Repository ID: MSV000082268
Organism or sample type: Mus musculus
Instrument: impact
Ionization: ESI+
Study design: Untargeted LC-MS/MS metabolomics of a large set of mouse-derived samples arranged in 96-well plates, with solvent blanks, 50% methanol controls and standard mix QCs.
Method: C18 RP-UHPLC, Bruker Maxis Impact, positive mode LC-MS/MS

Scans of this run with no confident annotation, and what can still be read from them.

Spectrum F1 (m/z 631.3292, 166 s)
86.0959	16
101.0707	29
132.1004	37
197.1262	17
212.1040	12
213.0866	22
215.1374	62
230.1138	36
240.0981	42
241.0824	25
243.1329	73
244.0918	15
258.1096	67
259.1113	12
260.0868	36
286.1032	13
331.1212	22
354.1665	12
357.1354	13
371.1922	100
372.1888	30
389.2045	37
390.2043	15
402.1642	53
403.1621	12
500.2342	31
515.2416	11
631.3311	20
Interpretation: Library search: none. Tentative formulas, best first: C27H47N6O11+, score 0.10. By mass alone: 101.0707 C4H9N2O+, 86.0959 C5H12N+. Often a marker: 86.0959 (leucine or isoleucine immonium); isomers are possible.

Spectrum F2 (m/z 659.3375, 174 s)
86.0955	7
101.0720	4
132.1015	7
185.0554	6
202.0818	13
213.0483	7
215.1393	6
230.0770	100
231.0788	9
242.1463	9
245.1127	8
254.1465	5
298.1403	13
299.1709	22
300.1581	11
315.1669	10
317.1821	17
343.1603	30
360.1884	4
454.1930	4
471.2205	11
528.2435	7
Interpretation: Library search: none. No confident formula. By mass alone: 132.1015 C6H14NO2+, 86.0955 C5H12N+.

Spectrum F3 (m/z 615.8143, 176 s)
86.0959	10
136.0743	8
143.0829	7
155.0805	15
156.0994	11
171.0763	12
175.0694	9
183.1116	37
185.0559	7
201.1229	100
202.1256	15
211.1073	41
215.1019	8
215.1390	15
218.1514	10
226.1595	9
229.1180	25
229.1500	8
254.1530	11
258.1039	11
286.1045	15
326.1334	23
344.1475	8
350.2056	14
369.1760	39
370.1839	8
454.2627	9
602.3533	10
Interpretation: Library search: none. No confident formula. By mass alone: 86.0959 C5H12N+.

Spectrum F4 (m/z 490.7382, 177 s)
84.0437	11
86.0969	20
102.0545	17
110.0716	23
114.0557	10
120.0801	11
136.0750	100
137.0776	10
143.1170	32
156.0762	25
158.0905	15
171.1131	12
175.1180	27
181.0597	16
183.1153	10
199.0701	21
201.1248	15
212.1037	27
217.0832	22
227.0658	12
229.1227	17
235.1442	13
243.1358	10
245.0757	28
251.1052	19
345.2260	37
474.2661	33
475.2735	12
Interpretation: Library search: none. No confident formula. By mass alone: 156.0762 C6H10N3O2+, 136.0750 C8H10NO+, 102.0545 C4H8NO2+, 84.0437 C4H6NO+. Often a marker: 136.0750 (tyrosine immonium); isomers are possible.

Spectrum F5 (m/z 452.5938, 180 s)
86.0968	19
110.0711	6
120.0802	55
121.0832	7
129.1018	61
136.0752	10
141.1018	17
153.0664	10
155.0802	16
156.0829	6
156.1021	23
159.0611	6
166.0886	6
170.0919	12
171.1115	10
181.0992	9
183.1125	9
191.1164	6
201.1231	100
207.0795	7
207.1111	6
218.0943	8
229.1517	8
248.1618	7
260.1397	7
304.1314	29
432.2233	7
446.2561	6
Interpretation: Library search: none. No confident formula. By mass alone: 170.0919 C7H12N3O2+, 141.1018 C7H13N2O+, 136.0752 C8H10NO+, 129.1018 C6H13N2O+, 110.0711 C5H8N3+, 86.0968 C5H12N+. Often a marker: 86.0968 (leucine or isoleucine immonium); isomers are possible.
